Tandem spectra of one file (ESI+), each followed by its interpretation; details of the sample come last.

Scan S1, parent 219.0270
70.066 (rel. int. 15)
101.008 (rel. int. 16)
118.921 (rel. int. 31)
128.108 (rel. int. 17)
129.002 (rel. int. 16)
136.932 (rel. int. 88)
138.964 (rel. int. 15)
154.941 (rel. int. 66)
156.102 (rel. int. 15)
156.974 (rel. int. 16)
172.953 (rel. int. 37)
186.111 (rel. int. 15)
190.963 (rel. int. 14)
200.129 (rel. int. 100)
Likely inorganic or metal-containing ion. A better scan would help confirm this. Estimated probability 0.78. Elutes at 0.2 min.

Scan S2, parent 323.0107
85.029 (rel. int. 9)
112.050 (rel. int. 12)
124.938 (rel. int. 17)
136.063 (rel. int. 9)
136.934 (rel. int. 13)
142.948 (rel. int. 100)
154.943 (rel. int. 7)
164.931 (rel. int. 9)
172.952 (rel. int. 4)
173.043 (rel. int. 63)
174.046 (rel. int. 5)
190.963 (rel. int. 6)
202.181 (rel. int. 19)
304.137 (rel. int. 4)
Neutral losses: C6H12O6 to 142.948. Low-mass fragments fit 112.050 C4H6N3O+, 85.029 C4H5O2+. Elutes at 0.2 min.

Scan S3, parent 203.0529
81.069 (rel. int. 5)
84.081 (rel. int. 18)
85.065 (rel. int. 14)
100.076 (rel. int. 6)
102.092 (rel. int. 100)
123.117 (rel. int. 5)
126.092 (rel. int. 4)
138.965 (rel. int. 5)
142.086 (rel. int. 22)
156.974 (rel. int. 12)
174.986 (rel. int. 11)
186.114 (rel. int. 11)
Likely inorganic or metal-containing ion. A better scan would help confirm this. Estimated probability 0.78. Elutes at 0.3 min.

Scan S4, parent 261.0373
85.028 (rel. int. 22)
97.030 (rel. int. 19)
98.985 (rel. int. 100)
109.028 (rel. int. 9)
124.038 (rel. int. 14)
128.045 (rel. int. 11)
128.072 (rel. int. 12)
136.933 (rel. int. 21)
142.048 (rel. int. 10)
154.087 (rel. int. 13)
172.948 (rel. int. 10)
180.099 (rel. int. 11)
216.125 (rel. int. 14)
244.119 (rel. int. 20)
Neutral losses: C6H10O5 to 98.985. Fragments: 172.948 CH2O8P+, 109.028 C6H5O2+, 98.985 H4O4P+, 97.030 C5H5O2+, 85.028 C4H5O2+. Tentative composition C6H14O9P+. Estimated probability 0.86. Elutes at 0.3 min.

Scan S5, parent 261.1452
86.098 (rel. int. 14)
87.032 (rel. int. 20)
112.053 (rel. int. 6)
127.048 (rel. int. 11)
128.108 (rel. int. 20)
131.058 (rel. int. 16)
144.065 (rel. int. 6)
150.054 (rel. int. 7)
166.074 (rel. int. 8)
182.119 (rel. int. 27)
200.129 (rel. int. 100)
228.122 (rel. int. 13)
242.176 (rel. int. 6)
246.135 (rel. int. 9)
Peaks explained: 200.129 C10H18NO3+, 182.119 C10H16NO2+. Tentative composition C11H21N2O5+. Estimated probability 0.86. Elutes at 0.4 min.

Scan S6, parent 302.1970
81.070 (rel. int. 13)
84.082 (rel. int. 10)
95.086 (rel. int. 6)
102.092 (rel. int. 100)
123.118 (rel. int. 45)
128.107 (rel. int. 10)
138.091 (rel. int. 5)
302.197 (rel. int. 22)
Assigned ions: 123.118 C9H15+, 102.092 C5H12NO+, 81.070 C6H9+. [M+H]+ of C15H27NO5; best candidate, uncertain: CC1(C)CC(OC(=O)CCC(=O)O)CC(C)(C)N1CCO. Estimated probability 0.64. Elutes at 1.0 min.
Possible structures for C15H27NO5 [M+H]+ (probability): 64% CC1(C)CC(OC(=O)CCC(=O)O)CC(C)(C)N1CCO | 5% CC1(C)CC(O)CC(C)(C)N1CCOC(=O)CCC(=O)O | 4% CCON1C(C)(C)CC(OC(=O)CCC(=O)O)CC1(C)C | 3% CC(O)N1C(C)(C)CC(OC(=O)CCC(=O)O)CC1(C)C | 24% other

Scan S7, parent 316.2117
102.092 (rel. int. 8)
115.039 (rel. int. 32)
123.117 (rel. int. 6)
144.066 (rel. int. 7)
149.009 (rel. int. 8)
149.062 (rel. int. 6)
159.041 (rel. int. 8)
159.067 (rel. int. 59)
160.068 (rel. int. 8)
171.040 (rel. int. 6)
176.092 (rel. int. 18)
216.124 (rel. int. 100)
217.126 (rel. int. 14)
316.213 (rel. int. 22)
[M+H]+ of C16H29NO5; best candidate, uncertain: COC(=O)CCC(=O)OCCN1C(C)(C)CC(O)CC1(C)C. Estimated probability 0.62. Elutes at 2.1 min.
Possible structures for C16H29NO5 [M+H]+ (probability): 62% COC(=O)CCC(=O)OCCN1C(C)(C)CC(O)CC1(C)C | 6% C=C(CC(=O)OC)OOCCN1C(C)(C)CC(O)CC1(C)C | 3% COC(=O)CCC(=O)OCCN1C(C)(C)CCC(O)C1(C)C | 29% other

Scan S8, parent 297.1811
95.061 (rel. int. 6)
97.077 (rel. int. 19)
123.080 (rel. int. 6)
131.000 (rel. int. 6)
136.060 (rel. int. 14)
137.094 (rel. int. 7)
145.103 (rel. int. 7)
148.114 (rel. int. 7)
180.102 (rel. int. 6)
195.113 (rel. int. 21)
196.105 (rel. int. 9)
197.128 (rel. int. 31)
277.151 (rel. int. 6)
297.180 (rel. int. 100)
Tentative composition C15H25N2O4+. A better scan would help confirm this. Estimated probability 0.79. Elutes at 2.6 min.

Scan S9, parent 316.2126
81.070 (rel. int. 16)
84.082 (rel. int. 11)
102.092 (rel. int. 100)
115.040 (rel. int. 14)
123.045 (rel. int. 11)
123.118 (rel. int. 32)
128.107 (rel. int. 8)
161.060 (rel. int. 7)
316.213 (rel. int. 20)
Likely formula C16H29NO5 ([M+H]+, ion C16H30NO5+). Likely class: Fatty Acyls. Estimated probability 0.89. Elutes at 2.6 min.
Possible structures for C16H29NO5 [M+H]+ (probability): 11% COC(=O)CCC(=O)OCCN1C(C)(C)CC(O)CC1(C)C | 3% CC1(C)CC(OC(=O)CCCC(=O)O)CC(C)(C)N1CCO (in silico) | 3% COC(=O)CCC(=O)OC1CC(C)(C)N(CCO)C(C)(C)C1 (in silico) | 83% other

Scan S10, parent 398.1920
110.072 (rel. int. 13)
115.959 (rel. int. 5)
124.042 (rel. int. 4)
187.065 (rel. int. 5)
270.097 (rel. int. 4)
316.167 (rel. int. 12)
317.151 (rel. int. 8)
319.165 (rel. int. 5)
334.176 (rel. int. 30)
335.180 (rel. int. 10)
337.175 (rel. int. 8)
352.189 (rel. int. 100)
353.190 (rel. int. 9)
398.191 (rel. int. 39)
Neutral losses: CH2O2 to 352.189, CH2O2 + H2O to 334.176. Peaks explained: 352.189 C17H26N3O5+, 334.176 C17H24N3O4+, 110.072 C5H8N3+. Tentative composition C18H28N3O7+. Estimated probability 0.64. Elutes at 2.7 min.

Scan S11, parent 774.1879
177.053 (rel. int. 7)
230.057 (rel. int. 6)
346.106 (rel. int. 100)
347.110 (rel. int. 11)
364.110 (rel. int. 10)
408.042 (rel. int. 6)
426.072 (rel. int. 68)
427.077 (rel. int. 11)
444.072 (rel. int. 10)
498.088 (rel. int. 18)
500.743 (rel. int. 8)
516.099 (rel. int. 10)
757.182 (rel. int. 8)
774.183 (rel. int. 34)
[M+H]+ of C29H36N5O18P; best candidate, uncertain: CC(OP(=O)(O)OCC(O)C(O)C(O)Cn1c2cc(=O)ccc-2cc2c(O)nc(O)nc21)C(=O)NC(CCC(=O)NC(CCC(=O)O)C(=O)O)C(=O)O. Likely class: Carboxylic acids and derivatives. Estimated probability 0.54. Elutes at 2.8 min.
Possible structures for C29H36N5O18P [M+H]+ (probability): 54% CC(OP(=O)(O)OCC(O)C(O)C(O)Cn1c2cc(=O)ccc-2cc2c(O)nc(O)nc21)C(=O)NC(CCC(=O)NC(CCC(=O)O)C(=O)O)C(=O)O | 46% other

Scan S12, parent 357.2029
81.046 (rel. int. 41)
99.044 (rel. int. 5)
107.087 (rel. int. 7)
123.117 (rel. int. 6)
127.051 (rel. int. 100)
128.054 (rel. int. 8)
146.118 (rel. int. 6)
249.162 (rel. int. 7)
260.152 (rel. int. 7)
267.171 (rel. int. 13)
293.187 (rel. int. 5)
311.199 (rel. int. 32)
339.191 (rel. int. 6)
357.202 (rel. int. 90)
Neutral losses: CH2O2 to 311.199. Fragments: 311.199 C16H27N2O4+, 127.051 C5H7N2O2+, 81.046 C4H5N2+. Tentative composition C17H29N2O6+. Estimated probability 0.65. Elutes at 2.9 min.

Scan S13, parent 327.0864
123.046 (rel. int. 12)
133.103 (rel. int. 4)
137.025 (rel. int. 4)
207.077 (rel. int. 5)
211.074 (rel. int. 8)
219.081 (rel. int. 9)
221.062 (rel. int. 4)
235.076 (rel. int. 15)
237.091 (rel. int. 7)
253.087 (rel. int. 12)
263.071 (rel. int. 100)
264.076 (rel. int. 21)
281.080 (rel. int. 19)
Neutral losses: CH2O2 to 281.080, CH2O2 + H2O to 263.071, C2H2O3 to 253.087. Likely formula C18H14O6 ([M+H]+, ion C18H15O6+). Estimated probability 0.85. Elutes at 3.0 min.

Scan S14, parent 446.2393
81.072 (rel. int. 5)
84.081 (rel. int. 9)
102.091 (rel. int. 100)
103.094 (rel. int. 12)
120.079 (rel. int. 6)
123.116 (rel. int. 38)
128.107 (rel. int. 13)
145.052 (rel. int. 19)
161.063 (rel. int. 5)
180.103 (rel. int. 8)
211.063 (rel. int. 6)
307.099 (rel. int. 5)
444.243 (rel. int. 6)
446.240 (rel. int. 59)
Tentative composition C21H36NO9+. Estimated probability 0.52. Elutes at 3.0 min.
Possible structures for C21H35NO9 [M+H]+ (probability): 21% CC1(C)CC(OC(=O)CCC(=O)OCCOC(=O)CCC(=O)O)CC(C)(C)N1CCO (in silico) | 79% other

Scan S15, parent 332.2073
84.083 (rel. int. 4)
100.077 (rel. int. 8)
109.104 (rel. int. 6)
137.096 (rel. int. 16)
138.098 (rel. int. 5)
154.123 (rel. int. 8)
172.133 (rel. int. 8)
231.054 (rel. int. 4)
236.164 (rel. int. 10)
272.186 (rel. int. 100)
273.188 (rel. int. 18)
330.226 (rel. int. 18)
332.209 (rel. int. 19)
Neutral losses: C2H4O2 to 272.186. Likely formula C16H29NO6 ([M+H]+, ion C16H30NO6+). A better scan would help confirm this. Estimated probability 0.73. Elutes at 3.1 min.

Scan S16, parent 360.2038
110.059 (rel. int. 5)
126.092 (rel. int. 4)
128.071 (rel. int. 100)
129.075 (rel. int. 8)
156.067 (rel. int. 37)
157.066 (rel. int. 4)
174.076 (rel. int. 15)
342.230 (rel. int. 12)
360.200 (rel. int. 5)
Peaks explained: 156.067 C7H10NO3+, 128.071 C6H10NO2+. Likely formula C17H29NO7 ([M+H]+, ion C17H30NO7+). Likely class: Carboxylic acids and derivatives. Estimated probability 0.87. Elutes at 3.1 min.

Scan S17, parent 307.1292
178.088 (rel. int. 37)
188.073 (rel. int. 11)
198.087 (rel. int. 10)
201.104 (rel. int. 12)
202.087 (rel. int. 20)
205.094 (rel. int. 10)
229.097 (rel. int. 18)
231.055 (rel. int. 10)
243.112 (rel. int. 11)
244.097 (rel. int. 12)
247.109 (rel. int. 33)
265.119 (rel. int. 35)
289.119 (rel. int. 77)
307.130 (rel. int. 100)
Neutral losses: H2O to 289.119, C2H2O to 265.119, C2H4O2 to 247.109, C5H7NO3 to 178.088. The ion is C15H19N2O5+. A better scan would help confirm this. Estimated probability 0.96. Elutes at 3.1 min.

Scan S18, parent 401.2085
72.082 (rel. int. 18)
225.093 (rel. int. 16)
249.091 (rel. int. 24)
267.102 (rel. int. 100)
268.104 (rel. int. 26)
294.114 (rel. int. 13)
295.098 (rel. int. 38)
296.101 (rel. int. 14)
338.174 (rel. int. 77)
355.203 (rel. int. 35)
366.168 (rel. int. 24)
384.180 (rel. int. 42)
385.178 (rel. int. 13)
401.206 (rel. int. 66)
Neutral losses: CH2O2 to 355.203. Assigned ions: 384.180 C22H26NO5+, 355.203 C21H27N2O3+, 338.174 C21H24NO3+, 267.102 C17H15O3+, 225.093 C15H13O2+, 72.082 C4H10N+. Tentative composition C22H29N2O5+. Estimated probability 0.59. Elutes at 3.2 min.

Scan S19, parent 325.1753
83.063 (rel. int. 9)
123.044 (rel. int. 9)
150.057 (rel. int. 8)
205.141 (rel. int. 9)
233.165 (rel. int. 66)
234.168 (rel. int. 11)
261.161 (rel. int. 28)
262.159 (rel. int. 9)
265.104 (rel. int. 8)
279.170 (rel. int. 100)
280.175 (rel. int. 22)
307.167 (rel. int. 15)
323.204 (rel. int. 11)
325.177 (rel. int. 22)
Neutral losses: H2O to 307.167, CH2O2 to 279.170, CH2O2 + H2O to 261.161. Likely formula C16H24N2O5 ([M+H]+, ion C16H25N2O5+). Estimated probability 0.75. Elutes at 3.2 min.

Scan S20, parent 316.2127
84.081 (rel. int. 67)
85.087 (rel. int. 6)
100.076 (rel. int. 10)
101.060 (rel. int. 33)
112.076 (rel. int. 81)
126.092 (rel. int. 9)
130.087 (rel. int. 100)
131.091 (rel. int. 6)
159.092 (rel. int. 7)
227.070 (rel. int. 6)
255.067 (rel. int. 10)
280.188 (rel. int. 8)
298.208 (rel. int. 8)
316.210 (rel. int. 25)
Fragment formulas: 130.087 C6H12NO2+, 112.076 C6H10NO+. Likely formula C16H29NO5 ([M+H]+, ion C16H30NO5+). Estimated probability 0.71. Elutes at 3.2 min.

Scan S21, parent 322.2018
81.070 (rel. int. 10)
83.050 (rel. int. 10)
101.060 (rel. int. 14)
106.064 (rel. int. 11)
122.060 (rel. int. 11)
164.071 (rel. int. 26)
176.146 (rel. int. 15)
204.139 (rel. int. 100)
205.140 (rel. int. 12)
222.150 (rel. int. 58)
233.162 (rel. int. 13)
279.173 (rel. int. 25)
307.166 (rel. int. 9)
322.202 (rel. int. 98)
Neutral losses: C6H10O4 to 176.146. Tentative composition C18H28NO4+. Estimated probability 0.66. Elutes at 3.2 min.
Possible structures for C18H27NO4 [M+H]+ (probability): 11% CCCCCCC1=CC(=NOC(=O)CCCOC)C(C)=CC1=O | 89% other

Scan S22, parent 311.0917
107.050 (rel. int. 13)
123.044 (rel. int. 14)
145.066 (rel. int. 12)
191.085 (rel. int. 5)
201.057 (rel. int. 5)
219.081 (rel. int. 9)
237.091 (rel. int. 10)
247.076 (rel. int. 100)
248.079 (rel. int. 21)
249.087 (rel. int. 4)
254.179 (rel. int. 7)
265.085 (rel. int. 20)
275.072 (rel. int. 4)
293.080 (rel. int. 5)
Neutral losses: CH2O2 + H2O to 247.076. Likely formula C18H14O5 ([M+H]+, ion C18H15O5+). Estimated probability 0.86. Elutes at 3.5 min.

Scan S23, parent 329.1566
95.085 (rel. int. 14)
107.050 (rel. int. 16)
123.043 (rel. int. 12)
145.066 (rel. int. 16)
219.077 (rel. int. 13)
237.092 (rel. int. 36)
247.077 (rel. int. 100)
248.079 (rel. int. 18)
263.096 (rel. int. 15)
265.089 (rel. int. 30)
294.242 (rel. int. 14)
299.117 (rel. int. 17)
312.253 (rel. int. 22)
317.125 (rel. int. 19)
No confident match or formula. Elutes at 3.5 min.

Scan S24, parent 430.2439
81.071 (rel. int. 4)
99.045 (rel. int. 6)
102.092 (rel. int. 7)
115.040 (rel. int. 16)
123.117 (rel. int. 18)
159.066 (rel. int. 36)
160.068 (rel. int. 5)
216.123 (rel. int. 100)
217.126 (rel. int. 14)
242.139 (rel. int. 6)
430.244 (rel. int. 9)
Fragments: 216.123 C10H18NO4+, 159.066 C7H11O4+, 123.117 C9H15+, 115.040 C5H7O3+, 102.092 C5H12NO+, 99.045 C5H7O2+. [M+H]+ of C21H35NO8, probably COC(=O)CCC(=O)OCCN1C(C)(C)CC(OC(=O)CCC(=O)OC)CC1(C)C. Estimated probability 0.78. Elutes at 3.5 min.
Possible structures for C21H35NO8 [M+H]+ (probability): 78% COC(=O)CCC(=O)OCCN1C(C)(C)CC(OC(=O)CCC(=O)OC)CC1(C)C | 22% other

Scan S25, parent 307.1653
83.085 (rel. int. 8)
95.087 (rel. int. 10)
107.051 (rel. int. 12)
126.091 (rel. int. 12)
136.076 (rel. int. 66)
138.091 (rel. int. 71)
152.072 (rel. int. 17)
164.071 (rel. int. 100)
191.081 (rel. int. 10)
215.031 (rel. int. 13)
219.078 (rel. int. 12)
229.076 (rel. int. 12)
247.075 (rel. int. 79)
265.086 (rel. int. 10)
The ion is C16H23N2O4+. A better scan would help confirm this. Estimated probability 0.97. Elutes at 3.5 min.

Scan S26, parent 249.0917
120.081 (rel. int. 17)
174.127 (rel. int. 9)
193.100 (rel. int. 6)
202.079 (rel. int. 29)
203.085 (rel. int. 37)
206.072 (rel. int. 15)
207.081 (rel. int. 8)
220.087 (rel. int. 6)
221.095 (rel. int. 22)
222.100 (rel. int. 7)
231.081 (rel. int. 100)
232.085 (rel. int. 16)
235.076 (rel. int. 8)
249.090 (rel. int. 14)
Neutral losses: H2O to 231.081. Formula candidates: C17H13O2+ (score 0.81, explains 64%); C9H17N2O4S+ (score 0.19, explains 77%). Elutes at 3.6 min.

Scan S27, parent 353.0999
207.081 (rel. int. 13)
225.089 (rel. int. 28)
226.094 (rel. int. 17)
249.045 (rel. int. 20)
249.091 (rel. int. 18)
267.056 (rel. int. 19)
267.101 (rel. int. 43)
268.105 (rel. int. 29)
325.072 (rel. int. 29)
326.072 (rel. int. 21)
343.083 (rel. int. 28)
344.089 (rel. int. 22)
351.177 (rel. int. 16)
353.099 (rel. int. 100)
Neutral losses: C3H2O3 to 267.101. Tentative composition C18H18NaO6+. A better scan would help confirm this. Elutes at 3.7 min.

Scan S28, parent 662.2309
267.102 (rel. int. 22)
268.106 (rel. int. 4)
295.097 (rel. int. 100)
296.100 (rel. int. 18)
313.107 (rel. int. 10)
Formula candidates: C28H40NO17+ (score 0.70, explains 94%). Top candidate: [M+NH4]+ of C28H36O17. Elutes at 3.7 min.

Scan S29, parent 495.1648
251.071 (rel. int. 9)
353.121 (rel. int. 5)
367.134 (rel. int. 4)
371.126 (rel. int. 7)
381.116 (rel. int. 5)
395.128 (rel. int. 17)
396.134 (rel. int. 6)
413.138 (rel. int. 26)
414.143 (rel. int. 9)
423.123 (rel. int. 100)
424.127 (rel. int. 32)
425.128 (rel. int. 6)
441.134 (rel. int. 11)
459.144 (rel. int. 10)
Neutral losses: 3 H2O to 441.134. Tentative composition C27H27O9+. Estimated probability 0.52. Elutes at 3.9 min.

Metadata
Organism: Rhinoceros unicornis
Instrument: maXis
Study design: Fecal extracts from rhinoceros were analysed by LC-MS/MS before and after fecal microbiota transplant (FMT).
Preparation in this study: Fecal samples extracted with standard methanol extraction; Bruker maXis Impact QTOF, C18 reversed-phase UHPLC, positive polarity LC-MS/MS.
This injection: extract: methanol; material: feces; method: maXis C18 UHPLC positive
Data set: SD Zoo - Rhino FMT - Maxis
Tags: Rhino, fecal
Repository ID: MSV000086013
